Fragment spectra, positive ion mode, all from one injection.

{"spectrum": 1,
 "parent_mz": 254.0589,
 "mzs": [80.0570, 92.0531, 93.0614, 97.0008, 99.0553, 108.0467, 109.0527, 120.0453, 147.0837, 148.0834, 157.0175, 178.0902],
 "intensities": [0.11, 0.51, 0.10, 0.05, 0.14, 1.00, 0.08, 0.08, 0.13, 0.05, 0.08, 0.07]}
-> Ion C10H12N3O3S+, likely [M+H]+ of C10H11N3O3S; structure open. Retention time: 3.6 min.

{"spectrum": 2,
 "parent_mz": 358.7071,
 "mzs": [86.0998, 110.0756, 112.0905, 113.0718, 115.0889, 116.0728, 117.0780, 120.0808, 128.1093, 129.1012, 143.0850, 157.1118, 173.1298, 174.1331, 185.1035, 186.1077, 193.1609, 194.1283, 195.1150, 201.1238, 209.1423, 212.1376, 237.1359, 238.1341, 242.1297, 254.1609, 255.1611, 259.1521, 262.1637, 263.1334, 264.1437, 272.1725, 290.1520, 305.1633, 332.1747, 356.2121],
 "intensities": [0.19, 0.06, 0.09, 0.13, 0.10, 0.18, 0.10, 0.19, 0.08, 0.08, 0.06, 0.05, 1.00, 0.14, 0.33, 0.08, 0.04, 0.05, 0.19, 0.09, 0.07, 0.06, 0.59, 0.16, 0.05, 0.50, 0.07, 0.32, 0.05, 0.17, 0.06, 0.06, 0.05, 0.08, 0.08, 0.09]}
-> By mass alone: 143.0850 C11H11+, 120.0808 C8H10N+, 113.0718 C5H9N2O+. No confident formula. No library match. Retention time: 3.6 min.

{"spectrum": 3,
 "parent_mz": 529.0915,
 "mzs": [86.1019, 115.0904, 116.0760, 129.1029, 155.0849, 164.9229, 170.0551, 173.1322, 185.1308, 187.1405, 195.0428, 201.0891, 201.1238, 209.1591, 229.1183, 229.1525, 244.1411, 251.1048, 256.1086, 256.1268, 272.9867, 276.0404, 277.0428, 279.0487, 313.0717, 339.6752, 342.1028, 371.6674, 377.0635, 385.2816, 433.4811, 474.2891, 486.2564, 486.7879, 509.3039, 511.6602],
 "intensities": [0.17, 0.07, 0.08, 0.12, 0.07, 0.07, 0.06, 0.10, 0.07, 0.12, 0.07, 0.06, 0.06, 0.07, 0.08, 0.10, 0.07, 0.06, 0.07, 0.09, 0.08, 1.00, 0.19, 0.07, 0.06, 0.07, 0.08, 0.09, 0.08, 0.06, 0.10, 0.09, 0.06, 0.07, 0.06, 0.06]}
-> Best ion formula, uncertain: C20H22N6NaO6S2+. Another ion of the same compound would help confirm this. Retention time: 3.6 min.
Peaks:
  129.1029: C6H13N2O+
  170.0551: C6H8N3O3+
  173.1322: C13H17+

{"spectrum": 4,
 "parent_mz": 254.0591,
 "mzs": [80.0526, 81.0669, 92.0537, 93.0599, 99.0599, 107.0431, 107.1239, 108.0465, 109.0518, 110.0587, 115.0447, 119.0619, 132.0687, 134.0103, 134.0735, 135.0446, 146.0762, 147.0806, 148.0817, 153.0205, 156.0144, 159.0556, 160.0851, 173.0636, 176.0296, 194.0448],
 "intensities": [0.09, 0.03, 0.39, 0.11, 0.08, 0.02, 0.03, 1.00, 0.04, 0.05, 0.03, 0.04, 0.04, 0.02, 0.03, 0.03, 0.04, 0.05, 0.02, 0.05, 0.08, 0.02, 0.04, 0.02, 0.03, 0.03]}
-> Ion C10H12N3O3S+, likely [M+H]+ of C10H11N3O3S; structure open. Retention time: 3.7 min.

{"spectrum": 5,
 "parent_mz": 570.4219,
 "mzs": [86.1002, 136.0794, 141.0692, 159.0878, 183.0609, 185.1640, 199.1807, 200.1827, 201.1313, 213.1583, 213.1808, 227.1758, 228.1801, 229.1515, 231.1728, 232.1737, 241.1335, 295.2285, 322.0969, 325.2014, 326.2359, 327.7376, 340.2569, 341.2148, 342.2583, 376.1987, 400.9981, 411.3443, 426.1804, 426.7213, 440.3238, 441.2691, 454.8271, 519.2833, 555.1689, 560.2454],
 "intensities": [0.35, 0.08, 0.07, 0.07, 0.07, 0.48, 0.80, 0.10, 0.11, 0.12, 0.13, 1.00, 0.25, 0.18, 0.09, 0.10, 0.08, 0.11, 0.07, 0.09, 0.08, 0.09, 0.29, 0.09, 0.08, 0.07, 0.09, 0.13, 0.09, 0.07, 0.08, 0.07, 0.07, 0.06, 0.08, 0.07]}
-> Best ion formula, uncertain: C29H56N5O6+. Retention time: 4.5 min.
Peaks:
  141.0692: C11H9+
  159.0878: C5H11N4O2+
  183.0609: C4H11N2O6+
  185.1640: C10H21N2O+
  199.1807: C11H23N2O+
  213.1583: C11H21N2O2+
  227.1758: C12H23N2O2+
  231.1728: C16H23O+
  241.1335: C15H17N2O+
  325.2014: C18H29O5+
  326.2359: C12H32N5O5+
  341.2148: C16H29N4O4+
  441.2691: C21H37N4O6+ (C8H19N lost)
Candidates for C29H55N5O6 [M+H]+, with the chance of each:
  CC(C)CC(N)C(=O)NC(C(=O)NC(CC(C)C)C(=O)NC(CC(C)C)C(=O)NC(CC(C)C)C(=O)O)C(C)C: 0.07
  CCC(C)C(N)C(=O)NC(C(=O)NC(C(=O)NC(C(=O)NC(C(=O)O)C(C)C)C(C)CC)C(C)CC)C(C)CC: 0.06
  CCC(C)C(N)C(=O)NC(C(=O)NC(C(=O)NC(C(=O)NC(C(=O)O)C(C)CC)C(C)CC)C(C)CC)C(C)C: 0.04
  CCC(C)C(NC(=O)C(N)CC(C)C)C(=O)NC(C(=O)NC(C(=O)NC(C(=O)O)C(C)C)C(C)CC)C(C)CC (in silico): 0.04
  CCC(C)C(NC(=O)C(N)CC(C)C)C(=O)NC(CC(C)C)C(=O)NC(CC(C)C)C(=O)NC(C(=O)O)C(C)C (in silico): 0.03
  something else: 0.76

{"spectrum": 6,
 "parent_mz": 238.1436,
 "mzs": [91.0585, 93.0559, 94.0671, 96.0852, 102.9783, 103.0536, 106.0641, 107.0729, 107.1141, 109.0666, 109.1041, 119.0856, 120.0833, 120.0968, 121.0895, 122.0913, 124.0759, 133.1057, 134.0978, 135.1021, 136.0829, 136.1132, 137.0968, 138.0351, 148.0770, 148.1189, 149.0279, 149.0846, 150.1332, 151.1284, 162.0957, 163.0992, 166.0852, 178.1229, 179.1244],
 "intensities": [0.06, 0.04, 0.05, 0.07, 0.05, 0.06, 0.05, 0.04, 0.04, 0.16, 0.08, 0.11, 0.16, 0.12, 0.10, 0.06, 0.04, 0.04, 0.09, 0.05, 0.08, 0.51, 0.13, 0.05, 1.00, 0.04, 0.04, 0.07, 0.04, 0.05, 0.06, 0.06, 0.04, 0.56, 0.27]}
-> Best ion formula, uncertain: C13H20NO3+. A better scan would help confirm this. Retention time: 5.2 min.

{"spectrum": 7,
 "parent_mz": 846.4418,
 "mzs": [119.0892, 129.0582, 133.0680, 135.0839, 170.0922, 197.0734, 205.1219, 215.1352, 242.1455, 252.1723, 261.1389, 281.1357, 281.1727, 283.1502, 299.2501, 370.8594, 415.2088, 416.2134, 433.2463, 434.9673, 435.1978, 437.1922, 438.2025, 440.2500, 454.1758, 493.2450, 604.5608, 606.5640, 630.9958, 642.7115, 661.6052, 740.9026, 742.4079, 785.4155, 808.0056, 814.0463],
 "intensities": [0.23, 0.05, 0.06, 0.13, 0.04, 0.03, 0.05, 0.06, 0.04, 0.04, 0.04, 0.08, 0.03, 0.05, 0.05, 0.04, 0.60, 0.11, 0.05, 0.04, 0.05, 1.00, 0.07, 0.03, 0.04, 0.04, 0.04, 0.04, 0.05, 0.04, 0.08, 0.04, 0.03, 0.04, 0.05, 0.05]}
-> Best ion formula, uncertain: C48H64NO12+. Another ion of the same compound would help confirm this. Retention time: 6.0 min.
Peaks:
  205.1219: C13H17O2+
  252.1723: C18H22N+
  281.1357: C15H21O5+
  415.2088: C24H31O6+

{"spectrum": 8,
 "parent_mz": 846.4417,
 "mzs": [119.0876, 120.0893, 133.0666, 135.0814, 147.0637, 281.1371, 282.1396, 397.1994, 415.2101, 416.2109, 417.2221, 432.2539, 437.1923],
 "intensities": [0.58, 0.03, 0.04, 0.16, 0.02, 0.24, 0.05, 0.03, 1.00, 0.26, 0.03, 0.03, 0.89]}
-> [2M+NH4]+ of C24H30O6; a weak lead is Austinoneol, C=C1C2(C)CC3=C(C)C4(C=CC(=O)OC4(C)C)CCC3(C)C1(C(=O)OC)C(=O)C2O or something close to it. Another ion of the same compound would help confirm this. Retention time: 6.1 min.
Peaks:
  135.0814: C9H11O+
  281.1371: C15H21O5+
  415.2101: C24H31O6+

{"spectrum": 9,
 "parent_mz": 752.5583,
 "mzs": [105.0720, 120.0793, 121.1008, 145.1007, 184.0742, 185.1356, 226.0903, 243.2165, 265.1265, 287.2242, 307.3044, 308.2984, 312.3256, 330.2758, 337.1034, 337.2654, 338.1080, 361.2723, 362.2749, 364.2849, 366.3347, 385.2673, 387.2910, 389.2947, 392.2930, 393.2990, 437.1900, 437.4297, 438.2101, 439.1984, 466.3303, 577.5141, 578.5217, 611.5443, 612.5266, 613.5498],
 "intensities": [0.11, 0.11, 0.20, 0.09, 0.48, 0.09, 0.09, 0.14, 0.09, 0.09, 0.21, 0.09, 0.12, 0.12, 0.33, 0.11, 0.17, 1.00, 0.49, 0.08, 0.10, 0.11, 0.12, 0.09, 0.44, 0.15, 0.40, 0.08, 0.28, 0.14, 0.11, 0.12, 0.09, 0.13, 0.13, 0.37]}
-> Best ion formula, uncertain: C43H79NO7P+. Class: Glycerophospholipids. Retention time: 6.4 min.
Peaks:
  121.1008: C9H13+
  145.1007: C11H13+
  312.3256: C20H42NO+
  361.2723: C23H37O3+
  364.2849: C22H38NO3+
  366.3347: C23H44NO2+
  466.3303: C23H49NO6P+
  578.5217: C33H73NO4P+ (C10H6O3 lost)

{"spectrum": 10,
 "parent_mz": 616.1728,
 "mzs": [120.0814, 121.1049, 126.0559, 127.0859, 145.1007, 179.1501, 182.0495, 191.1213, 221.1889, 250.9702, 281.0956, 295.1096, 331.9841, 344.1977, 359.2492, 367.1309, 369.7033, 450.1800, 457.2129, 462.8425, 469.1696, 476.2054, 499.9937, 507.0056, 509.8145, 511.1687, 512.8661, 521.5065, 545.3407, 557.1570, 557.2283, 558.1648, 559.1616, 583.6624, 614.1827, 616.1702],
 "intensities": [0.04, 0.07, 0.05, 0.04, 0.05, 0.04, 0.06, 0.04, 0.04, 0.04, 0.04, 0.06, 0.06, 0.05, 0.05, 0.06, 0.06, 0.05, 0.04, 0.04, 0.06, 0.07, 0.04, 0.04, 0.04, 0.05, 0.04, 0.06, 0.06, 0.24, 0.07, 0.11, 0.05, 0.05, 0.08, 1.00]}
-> By mass alone: 145.1007 C11H13+, 126.0559 C6H8NO2+, 120.0814 C8H10N+. No confident formula. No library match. Retention time: 6.4 min.

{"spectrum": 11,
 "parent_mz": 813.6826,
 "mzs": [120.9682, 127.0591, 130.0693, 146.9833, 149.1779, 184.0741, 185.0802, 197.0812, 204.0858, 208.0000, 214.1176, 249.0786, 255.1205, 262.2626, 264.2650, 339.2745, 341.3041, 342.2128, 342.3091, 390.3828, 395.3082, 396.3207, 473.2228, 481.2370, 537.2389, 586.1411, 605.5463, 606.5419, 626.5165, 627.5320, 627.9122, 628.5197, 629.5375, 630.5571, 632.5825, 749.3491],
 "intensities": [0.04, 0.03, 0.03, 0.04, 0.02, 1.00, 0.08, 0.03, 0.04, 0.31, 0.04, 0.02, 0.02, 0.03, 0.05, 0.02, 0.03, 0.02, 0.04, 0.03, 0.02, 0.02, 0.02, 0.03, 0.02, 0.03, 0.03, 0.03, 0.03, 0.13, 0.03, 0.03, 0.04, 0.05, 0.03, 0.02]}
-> Likely the lipid SM 42:2;O2 (C47H93N2O6P, [M+H]+). Retention time: 6.5 min.
Peaks:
  120.9682: C2H2O4P+
  146.9833: C4H4O4P+
  208.0000: C5H7NO6P+
  630.5571: C37H77NO4P+ (C10H17NO2 lost)

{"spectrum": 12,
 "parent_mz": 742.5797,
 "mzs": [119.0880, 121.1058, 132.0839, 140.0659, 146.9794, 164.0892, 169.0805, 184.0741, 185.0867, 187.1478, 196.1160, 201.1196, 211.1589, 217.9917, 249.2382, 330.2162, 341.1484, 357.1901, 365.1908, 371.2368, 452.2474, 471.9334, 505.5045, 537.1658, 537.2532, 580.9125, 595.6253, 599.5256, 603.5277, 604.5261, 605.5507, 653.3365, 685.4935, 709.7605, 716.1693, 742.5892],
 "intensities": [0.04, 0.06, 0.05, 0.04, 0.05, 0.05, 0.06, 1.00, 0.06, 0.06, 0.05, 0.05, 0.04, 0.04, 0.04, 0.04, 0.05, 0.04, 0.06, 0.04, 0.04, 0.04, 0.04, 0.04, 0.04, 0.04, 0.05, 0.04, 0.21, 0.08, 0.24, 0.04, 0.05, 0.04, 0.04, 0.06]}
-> Best ion formula, uncertain: C42H81NO7P+. A better scan would help confirm this. Retention time: 6.5 min.
Peaks:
  187.1478: C14H19+
  330.2162: C17H33NO3P+
  341.1484: C17H26O5P+
  604.5261: C38H70NO4+ (C4H11O3P lost)
  605.5507: C39H73O4+ (C3H8NO3P lost)

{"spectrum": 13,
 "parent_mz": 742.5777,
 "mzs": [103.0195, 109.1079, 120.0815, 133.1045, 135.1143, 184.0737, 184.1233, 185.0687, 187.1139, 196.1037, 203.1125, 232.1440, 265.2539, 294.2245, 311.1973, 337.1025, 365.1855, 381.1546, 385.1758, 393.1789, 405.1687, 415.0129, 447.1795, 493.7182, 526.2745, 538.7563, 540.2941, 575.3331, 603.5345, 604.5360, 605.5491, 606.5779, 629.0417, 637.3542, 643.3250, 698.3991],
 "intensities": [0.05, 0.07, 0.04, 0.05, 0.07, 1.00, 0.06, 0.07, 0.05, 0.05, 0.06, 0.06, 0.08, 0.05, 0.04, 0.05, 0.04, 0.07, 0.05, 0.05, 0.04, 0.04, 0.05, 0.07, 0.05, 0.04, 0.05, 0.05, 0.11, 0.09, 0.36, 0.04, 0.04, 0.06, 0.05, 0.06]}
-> A weak lead: PC O-34:3, C42H80NO7P, [M+H]+. A better scan would help confirm this. Retention time: 6.6 min.
Peaks:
  120.0815: C8H10N+
  265.2539: C18H33O+
  365.1855: C20H30O4P+
  603.5345: C39H71O4+ (C3H10NO3P lost)
  604.5360: C35H75NO4P+ (C7H6O3 lost)
  605.5491: C39H73O4+ (C3H8NO3P lost)
  606.5779: C39H76NO3+ (C3H5O4P lost)

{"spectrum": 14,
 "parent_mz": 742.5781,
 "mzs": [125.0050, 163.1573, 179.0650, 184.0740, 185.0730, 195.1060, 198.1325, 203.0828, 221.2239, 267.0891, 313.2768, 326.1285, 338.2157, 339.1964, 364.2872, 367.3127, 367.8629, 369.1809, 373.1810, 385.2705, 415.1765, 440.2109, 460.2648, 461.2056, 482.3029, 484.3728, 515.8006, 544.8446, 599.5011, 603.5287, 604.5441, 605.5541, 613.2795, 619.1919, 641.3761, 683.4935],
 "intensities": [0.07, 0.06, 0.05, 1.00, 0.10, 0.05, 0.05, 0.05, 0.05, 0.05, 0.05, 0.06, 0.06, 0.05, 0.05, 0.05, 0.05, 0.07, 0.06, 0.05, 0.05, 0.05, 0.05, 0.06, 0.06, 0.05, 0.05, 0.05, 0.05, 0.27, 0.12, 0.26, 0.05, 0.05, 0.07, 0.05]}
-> Ion C42H81NO7P+, likely [M+H]+ of C42H80NO7P; structure open. A better scan would help confirm this. Retention time: 6.7 min.
Peaks:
  203.0828: C9H16O3P+
  221.2239: C16H29+
  339.1964: C22H27O3+
  484.3728: C24H55NO6P+
  599.5011: C39H67O4+ (C3H14NO3P lost)
  605.5541: C39H73O4+ (C3H8NO3P lost)
  683.4935: C39H72O7P+ (C3H9N lost)

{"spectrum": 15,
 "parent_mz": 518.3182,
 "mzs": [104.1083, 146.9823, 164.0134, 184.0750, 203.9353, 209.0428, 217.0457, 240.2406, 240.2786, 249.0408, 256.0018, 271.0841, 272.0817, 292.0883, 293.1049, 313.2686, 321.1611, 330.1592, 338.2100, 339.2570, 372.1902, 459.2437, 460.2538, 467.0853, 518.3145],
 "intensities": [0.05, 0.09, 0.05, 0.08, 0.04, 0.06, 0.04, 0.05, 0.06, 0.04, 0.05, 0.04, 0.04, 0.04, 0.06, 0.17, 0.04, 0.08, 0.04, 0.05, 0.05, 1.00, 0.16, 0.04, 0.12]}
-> Likely the lipid LPC 16:0 (C24H50NO7P, [M+Na]+). Retention time: 6.7 min.
Peaks:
  338.2100: C15H33NO5P+ (C9H17NaO2 lost)
  372.1902: C16H32NNaO5P+ (C8H18O2 lost)
  459.2437: C21H41NaO7P+ (C3H9N lost)
  518.3145: C24H50NNaO7P+ (precursor)

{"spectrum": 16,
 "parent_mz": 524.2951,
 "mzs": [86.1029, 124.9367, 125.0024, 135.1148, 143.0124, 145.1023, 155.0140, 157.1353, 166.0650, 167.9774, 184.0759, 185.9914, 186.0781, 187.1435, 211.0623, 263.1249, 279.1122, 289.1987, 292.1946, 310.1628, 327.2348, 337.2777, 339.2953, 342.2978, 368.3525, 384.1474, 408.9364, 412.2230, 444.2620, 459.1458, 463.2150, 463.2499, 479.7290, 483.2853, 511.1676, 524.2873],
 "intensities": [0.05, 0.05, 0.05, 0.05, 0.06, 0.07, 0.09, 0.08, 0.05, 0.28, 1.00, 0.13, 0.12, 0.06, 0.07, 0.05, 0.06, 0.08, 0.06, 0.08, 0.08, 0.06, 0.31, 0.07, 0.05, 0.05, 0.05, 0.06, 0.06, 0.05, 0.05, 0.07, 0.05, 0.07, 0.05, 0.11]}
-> Ion C24H47NO9P+, likely [M+H]+ of C24H46NO9P; structure open. Class: Glycerophospholipids. A better scan would help confirm this. Retention time: 6.7 min.
Peaks:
  145.1023: C11H13+
  166.0650: C12H8N+
  263.1249: C15H19O4+
  279.1122: C15H20O3P+
  289.1987: C15H29O5+
  342.2978: C20H40NO3+ (C4H7O6P lost)
  368.3525: C23H46NO2+ (CHO7P lost)
  412.2230: C21H35NO5P+ (C3H12O4 lost)

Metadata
Organism or sample type: Homo sapiens
Instrument: maXis
Material: sputum
Clinical group: cystic fibrosis
Method: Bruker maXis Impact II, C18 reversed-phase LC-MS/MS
Extract: ethyl acetate and methanol
Project: Longitudinal CF Sputum Samples
Tags: Cystic Fibrosis
